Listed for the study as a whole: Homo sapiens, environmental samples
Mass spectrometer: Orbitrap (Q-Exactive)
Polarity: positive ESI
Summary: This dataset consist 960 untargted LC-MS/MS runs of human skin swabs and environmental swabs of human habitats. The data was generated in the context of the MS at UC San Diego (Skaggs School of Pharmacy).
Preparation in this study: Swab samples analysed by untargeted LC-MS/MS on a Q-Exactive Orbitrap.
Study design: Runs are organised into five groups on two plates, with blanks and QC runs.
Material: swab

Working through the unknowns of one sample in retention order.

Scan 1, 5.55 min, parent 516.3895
83.0861; 8 C6H11+
85.1017; 26 C6H13+
87.0445; 10 C4H7O2+
89.0602; 100
93.0702; 7 C7H9+
115.0755; 10 C6H11O2+
121.0649; 50 C8H9O+
133.0859; 68
134.0892; 5
147.0801; 10 C10H11O+
165.0909; 37 C10H13O2+
166.0942; 5
177.1121; 20
209.1170; 14 C12H17O3+
261.2209; 20 C18H29O+
271.1536; 5 C14H23O5+
305.2471; 27
306.2507; 7
359.2058; 48
360.2088; 11
499.3626; 20 C28H51O7+ loss of NH3
500.3663; 8
Call: Tentatively CCCCCCCCCCc1ccc(OCCOCCOCCOCCOCCOCCO)cc1 or a related isomer (C28H50O7, [M+NH4]+).
Ranked candidates for C28H50O7 [M+NH4]+: CCCCCCCCCCc1ccc(OCCOCCOCCOCCOCCOCCO)cc1, p=0.30 | CCCCCCCC(C)(C)c1ccc(OCCOCCOCCOCCOCCOCCO)cc1 (in silico), p=0.03 | something else, p=0.67

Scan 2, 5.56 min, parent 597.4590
83.0861; 3
85.1017; 24 C6H13+
87.0445; 8 C4H7O2+
89.0602; 100 C4H9O2+
90.0634; 5
97.1016; 3
99.1172; 4
113.1327; 3
117.0912; 8 C6H13O2+
133.0859; 64
134.0891; 4
177.1120; 17
183.2105; 3
Call: Ion formula probably C31H65O10+. This spectrum alone may not be enough to confirm it.
Ranked candidates for C31H64O10 [M+H]+: CCCCOC(C)COC(C)COC(C)COC(C)COC(C)COC(C)COC(C)COC(C)COC(C)CO, p=0.10 | CCCCOCC(C)OCC(C)OCC(C)OCC(C)OCC(C)OCC(C)OCC(C)OCC(C)OCC(C)O, p=0.10 | something else, p=0.80

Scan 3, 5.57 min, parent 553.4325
83.0861; 3
85.1017; 23 C6H13+
87.0446; 6 C4H7O2+
89.0602; 100 C4H9O2+
90.0635; 5
97.1016; 3
99.1172; 4 C7H15+
111.1171; 3
117.0912; 7 C6H13O2+
133.0860; 61
134.0893; 4
177.1120; 16
Call: Ion formula probably C29H61O9+.

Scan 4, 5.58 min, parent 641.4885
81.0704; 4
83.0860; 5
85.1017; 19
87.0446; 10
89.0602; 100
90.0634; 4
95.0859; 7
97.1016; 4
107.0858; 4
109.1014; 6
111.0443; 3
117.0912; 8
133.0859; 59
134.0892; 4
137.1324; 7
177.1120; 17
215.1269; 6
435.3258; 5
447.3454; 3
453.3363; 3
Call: Fragments with one fitting formula: 137.1324 C10H17+, 117.0912 C6H13O2+, 109.1014 C8H13+, 95.0859 C7H11+, 89.0602 C4H9O2+, 87.0446 C4H7O2+, 85.1017 C6H13+, 83.0860 C6H11+.

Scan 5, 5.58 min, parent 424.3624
81.0704; 6 C6H9+
85.1017; 18 C6H13+
89.0602; 100
90.0635; 5
95.0860; 7 C7H11+
97.0652; 5 C6H9O+
97.1015; 6 C7H13+
109.1015; 6 C8H13+
121.1014; 5 C9H13+
133.0859; 57
134.0892; 5
152.9947; 10
162.9789; 9
177.1120; 13
180.9895; 48
181.9928; 12
237.0523; 5
239.1485; 18 C10H23O6+
363.3022; 4
364.3037; 4
407.3359; 22
408.3401; 7
Call: Tentatively Laureth-5, CCCCCCCCCCCCOCCOCCOCCOCCOCCO or a related isomer (C22H46O6, [M+NH4]+). Likely class: Organooxygen compounds.
Ranked candidates for C22H46O6 [M+NH4]+: Laureth-5, CCCCCCCCCCCCOCCOCCOCCOCCOCCO, p=0.57 | something else, p=0.43

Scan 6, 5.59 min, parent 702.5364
85.1017; 17 C6H13+
87.0446; 12 C4H7O2+
89.0602; 100 C4H9O2+
90.0634; 4
97.1016; 3
117.0912; 8 C6H13O2+
131.0703; 4
133.0859; 63
134.0892; 4
177.1120; 22
183.2108; 4
221.1382; 4 C10H21O5+
271.2627; 4
503.3058; 4 C22H47O12+
685.5085; 3
702.5386; 4 C35H76NO12+ (precursor)
Call: Ion C35H76NO12+, likely [M+NH4]+ of C35H72O12; structure open.
Ranked candidates for C35H72O12 [M+NH4]+: CCCCCCCCCCCCCOCCOCCOCCOCCOCCOCCOCCOCCOCCOCCOCCO, p=0.47 | CC(C)CCCCCCCCCCOCCOCCOCCOCCOCCOCCOCCOCCOCCOCCOCCO, p=0.04 | something else, p=0.49

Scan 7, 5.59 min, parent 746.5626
85.1017; 15 C6H13+
87.0445; 14 C4H7O2+
89.0602; 100 C4H9O2+
90.0634; 4
117.0912; 9 C6H13O2+
131.0703; 4
133.0859; 58
134.0892; 4
177.1119; 19
221.1381; 4
271.2625; 4
746.5662; 3 C37H80NO13+ (precursor)
Call: Tentatively CCCCCCCCCCCCCOCCOCCOCCOCCOCCOCCOCCOCCOCCOCCOCCOCCO or a related isomer (C37H76O13, [M+NH4]+).
Ranked candidates for C37H76O13 [M+NH4]+: CCCCCCCCCCCCCOCCOCCOCCOCCOCCOCCOCCOCCOCCOCCOCCOCCO, p=0.37 | CC(C)CCCCCCCCCCOCCOCCOCCOCCOCCOCCOCCOCCOCCOCCOCCOCCO, p=0.04 | something else, p=0.59

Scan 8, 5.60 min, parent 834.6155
83.0860; 4
85.1017; 15 C6H13+
87.0445; 17 C4H7O2+
89.0602; 100 C4H9O2+
90.0634; 4
97.1016; 4
117.0912; 10 C6H13O2+
131.0703; 4 C6H11O3+
133.0859; 55
134.0893; 4
177.1120; 18
221.1380; 4
271.2628; 4 C17H35O2+
315.2888; 3
834.6202; 3 C41H88NO15+ (precursor)
Call: Tentatively CCCCCCCCCCCCCOCCOCCOCCOCCOCCOCCOCCOCCOCCOCCOCCOCCOCCOCCO or a related isomer (C41H84O15, [M+NH4]+).
Ranked candidates for C41H84O15 [M+NH4]+: CCCCCCCCCCCCCOCCOCCOCCOCCOCCOCCOCCOCCOCCOCCOCCOCCOCCOCCO, p=0.37 | CC(C)CCCCCCCCCCOCCOCCOCCOCCOCCOCCOCCOCCOCCOCCOCCOCCOCCOCCO, p=0.05 | something else, p=0.58

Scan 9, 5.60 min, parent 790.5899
83.0860; 5 C6H11+
85.1017; 15 C6H13+
87.0445; 15 C4H7O2+
89.0602; 100 C4H9O2+
90.0634; 4
97.1016; 3
117.0912; 10 C6H13O2+
131.0703; 4 C6H11O3+
133.0859; 56
134.0892; 4
177.1119; 19
221.1382; 3
271.2625; 4
Call: Ion C39H84NO14+, likely [M+NH4]+ of C39H80O14; structure open.
Ranked candidates for C39H80O14 [M+NH4]+: CCCCCCCCCCCCCOCCOCCOCCOCCOCCOCCOCCOCCOCCOCCOCCOCCOCCO, p=0.45 | CC(C)CCCCCCCCCCOCCOCCOCCOCCOCCOCCOCCOCCOCCOCCOCCOCCOCCO, p=0.05 | something else, p=0.50

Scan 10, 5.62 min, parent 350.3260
81.0704; 8 C6H9+
83.0861; 4
85.1017; 26 C6H13+
89.0602; 93
90.0634; 5
95.0860; 10 C7H11+
97.1016; 4
99.1172; 3
107.0706; 6 C4H11O3+
109.1014; 7 C8H13+
123.1170; 4 C9H15+
133.0859; 25
151.0964; 100 C6H15O4+
152.0997; 7
333.3005; 16 C19H41O4+ loss of NH3
334.3038; 5
335.2943; 10
Call: Tentatively 2-[2-(2-tridecoxyethoxy)ethoxy]ethanol, CCCCCCCCCCCCCOCCOCCOCCO or a related isomer (C19H40O4, [M+NH4]+). Likely class: Organooxygen compounds.
Ranked candidates for C19H40O4 [M+NH4]+: 2-[2-(2-tridecoxyethoxy)ethoxy]ethanol, CCCCCCCCCCCCCOCCOCCOCCO, p=0.57 | something else, p=0.43

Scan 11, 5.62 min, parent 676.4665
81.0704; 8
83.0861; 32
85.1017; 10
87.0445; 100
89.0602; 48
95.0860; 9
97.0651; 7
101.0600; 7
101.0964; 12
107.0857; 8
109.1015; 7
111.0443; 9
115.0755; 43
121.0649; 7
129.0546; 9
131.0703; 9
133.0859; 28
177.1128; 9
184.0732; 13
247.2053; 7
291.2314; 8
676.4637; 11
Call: Fragments with one fitting formula: 131.0703 C6H11O3+, 129.0546 C6H9O3+, 121.0649 C8H9O+, 115.0755 C6H11O2+, 111.0443 C6H7O2+, 109.1015 C8H13+, 107.0857 C8H11+, 101.0964 C6H13O+, 101.0600 C5H9O2+, 97.0651 C6H9O+, 95.0860 C7H11+, 89.0602 C4H9O2+, 87.0445 C4H7O2+, 85.1017 C6H13+, 83.0861 C6H11+, 81.0704 C6H9+.

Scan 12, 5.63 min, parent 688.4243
83.0497; 9 C5H7O+
83.0860; 44 C6H11+
89.0602; 10 C4H9O2+
101.0601; 38 C5H9O2+
111.0443; 100 C6H7O2+
112.0476; 7
129.0546; 89 C6H9O3+
141.0909; 14 C8H13O2+
147.0651; 37 C6H11O4+
179.1064; 13 C11H15O2+
193.1222; 8 C12H17O2+
211.1326; 49 C12H19O3+
215.1275; 20 C11H19O4+
229.1432; 50 C12H21O4+
230.1463; 7
297.2055; 14
339.1801; 9 C18H27O6+
357.1906; 8 C18H29O7+
443.2633; 19 C23H39O8+
457.2786; 12
671.3990; 93
672.4026; 47
Call: Ion C35H62NO12+, likely [M+NH4]+ of C35H58O12; structure open.

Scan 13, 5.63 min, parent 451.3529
83.0497; 5 C5H7O+
87.0445; 5 C4H7O2+
89.0602; 5
107.0858; 42 C8H11+
108.0892; 4
125.0962; 100 C8H13O+
126.0995; 9
133.0859; 3
268.2267; 25 C16H30NO2+
269.2298; 5
334.2736; 14 C21H36NO2+
335.2770; 4
392.3146; 6
Call: Ion formula probably C26H47N2O4+. This spectrum alone may not be enough to confirm it.

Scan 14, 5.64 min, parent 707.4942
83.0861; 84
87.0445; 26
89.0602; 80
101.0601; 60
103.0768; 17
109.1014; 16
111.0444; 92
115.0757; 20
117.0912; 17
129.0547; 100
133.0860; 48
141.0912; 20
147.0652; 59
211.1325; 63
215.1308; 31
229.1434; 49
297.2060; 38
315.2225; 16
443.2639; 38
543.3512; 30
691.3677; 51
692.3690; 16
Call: Formula candidates: C38H67N4O8+ (88% of fragment height). Fragments with one fitting formula: 147.0652 C6H11O4+, 141.0912 C8H13O2+, 129.0547 C6H9O3+, 117.0912 C6H13O2+, 115.0757 C6H11O2+, 111.0444 C6H7O2+, 109.1014 C8H13+, 101.0601 C5H9O2+, 89.0602 C4H9O2+, 87.0445 C4H7O2+, 83.0861 C6H11+.

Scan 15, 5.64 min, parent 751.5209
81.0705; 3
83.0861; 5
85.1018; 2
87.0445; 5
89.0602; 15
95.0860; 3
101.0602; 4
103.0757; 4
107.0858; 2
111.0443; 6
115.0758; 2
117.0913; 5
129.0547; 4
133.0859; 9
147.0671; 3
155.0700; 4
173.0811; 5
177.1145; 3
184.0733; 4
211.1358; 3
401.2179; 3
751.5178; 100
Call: Formula candidates: C40H71N4O9+ (92% of fragment height). Fragments with one fitting formula: 173.0811 C8H13O4+, 147.0671 C7H7N4+, 129.0547 C6H9O3+, 117.0913 C6H13O2+, 115.0758 C6H11O2+, 111.0443 C6H7O2+, 107.0858 C8H11+, 103.0757 C5H11O2+, 101.0602 C5H9O2+, 95.0860 C7H11+, 89.0602 C4H9O2+, 87.0445 C4H7O2+, 85.1018 C6H13+, 83.0861 C6H11+, 81.0705 C6H9+.

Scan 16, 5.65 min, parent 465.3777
81.0705; 8 C6H9+
84.0813; 9
85.1017; 18 C6H13+
89.0602; 100
90.0635; 5
95.0860; 4
121.1013; 14 C9H13+
123.1170; 71 C9H15+
124.1203; 7
133.0860; 54
134.0893; 4
138.1277; 7
139.1116; 7 C9H15O+
177.1121; 12
182.1539; 9
239.1486; 6 C10H23O6+
255.2316; 32 C16H31O2+
256.2353; 4
283.1749; 9 C12H27O7+
350.2686; 6
405.3494; 5
447.3545; 6
Call: Tentatively CCCCCCCOCCOCCOCCOCCOCCOCCOCCCCCC or a related isomer (C25H52O7, [M+H]+). A better scan would help confirm this.

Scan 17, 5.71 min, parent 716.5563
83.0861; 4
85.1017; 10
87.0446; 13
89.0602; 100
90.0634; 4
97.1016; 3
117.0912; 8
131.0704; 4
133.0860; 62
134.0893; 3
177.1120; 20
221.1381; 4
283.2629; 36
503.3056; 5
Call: Fragments with one fitting formula: 117.0912 C6H13O2+, 89.0602 C4H9O2+, 87.0446 C4H7O2+, 85.1017 C6H13+.

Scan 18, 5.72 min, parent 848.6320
83.0861; 4 C6H11+
85.1017; 15 C6H13+
87.0446; 15 C4H7O2+
89.0602; 100 C4H9O2+
90.0635; 4
97.1016; 5 C7H13+
111.1170; 3
117.0912; 12 C6H13O2+
131.0704; 5 C6H11O3+
133.0860; 56
134.0894; 3
177.1121; 19
221.1381; 3
285.2785; 4 C18H37O2+
Call: Ion C42H90NO15+, likely [M+NH4]+ of C42H86O15; structure open.
Ranked candidates for C42H86O15 [M+NH4]+: CCCCCCCCCCCCCCOCCOCCOCCOCCOCCOCCOCCOCCOCCOCCOCCOCCOCCOCCO, p=0.47 | something else, p=0.53

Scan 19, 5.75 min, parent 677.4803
81.0705; 1 C6H9+
83.0861; 2 C6H11+
85.1019; 2 C6H13+
87.0446; 3 C4H7O2+
89.0602; 11 C4H9O2+
95.0861; 1 C7H11+
101.0602; 1 C5H9O2+
103.0758; 1 C5H11O2+
107.0858; 1 C8H11+
109.1027; 1
111.0444; 1 C6H7O2+
115.0757; 1 C6H11O2+
117.0912; 2 C6H13O2+
121.0649; 1 C8H9O+
129.0546; 1 C6H9O3+
133.0860; 7
149.0965; 1 C10H13O+
177.1123; 2
247.2060; 1 C17H27O+
283.2633; 3 C18H35O2+
291.2324; 1 C19H31O2+
677.4805; 100 C34H70NaO11+ (precursor)
Call: Ion formula probably C34H70NaO11+. Another ion of the same compound would help confirm this.

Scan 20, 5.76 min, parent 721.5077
81.0704; 2 C6H9+
83.0861; 5 C6H11+
85.1017; 4 C6H13+
87.0446; 7 C4H7O2+
89.0602; 23 C4H9O2+
101.0601; 5 C5H9O2+
103.0757; 3 C5H11O2+
111.0444; 5 C6H7O2+
115.0769; 3
117.0911; 4 C6H13O2+
121.0652; 2 C8H9O+
129.0546; 3 C6H9O3+
131.0720; 2
133.0860; 14
135.0805; 2 C9H11O+
147.0670; 3
177.1145; 4
211.1361; 2
247.2059; 2 C17H27O+
283.2633; 4 C18H35O2+
291.2314; 2 C19H31O2+
721.5070; 100 C36H74NaO12+ (precursor)
Call: Ion formula probably C36H74NaO12+. Another ion of the same compound would help confirm this.

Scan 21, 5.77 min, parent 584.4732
83.0861; 3
85.1017; 16 C6H13+
87.0445; 5 C4H7O2+
89.0602; 100 C4H9O2+
90.0634; 4
97.1016; 4 C7H13+
117.0912; 6 C6H13O2+
133.0860; 55
134.0893; 3
177.1120; 19
221.1381; 3
283.2630; 6 C18H35O2+
285.2785; 6 C18H37O2+
329.3048; 3
371.2273; 6 C16H35O9+
567.4467; 7 C30H63O9+ loss of NH3
568.4498; 3
Call: Tentatively CCCCCCCCCCCCCCOCCOCCOCCOCCOCCOCCOCCOCCO or a related isomer (C30H62O9, [M+NH4]+).
Ranked candidates for C30H62O9 [M+NH4]+: CCCCCCCCCCCCCCOCCOCCOCCOCCOCCOCCOCCOCCO, p=0.65 | something else, p=0.35

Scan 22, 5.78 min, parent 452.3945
83.0861; 3
85.1017; 16 C6H13+
89.0602; 100
90.0635; 5
97.1016; 4 C7H13+
123.1170; 4
133.0860; 61
134.0893; 4
151.0965; 5 C6H15O4+
177.1121; 11
195.1227; 4
239.1488; 30 C10H23O6+
240.1520; 4
285.2786; 4
435.3680; 22 C24H51O6+ loss of NH3
436.3714; 8
Call: Tentatively CCCCCCCCCCCCCCOCCOCCOCCOCCOCCO or a related isomer (C24H50O6, [M+NH4]+).
Ranked candidates for C24H50O6 [M+NH4]+: CCCCCCCCCCCCCCOCCOCCOCCOCCOCCO, p=0.55 | something else, p=0.45
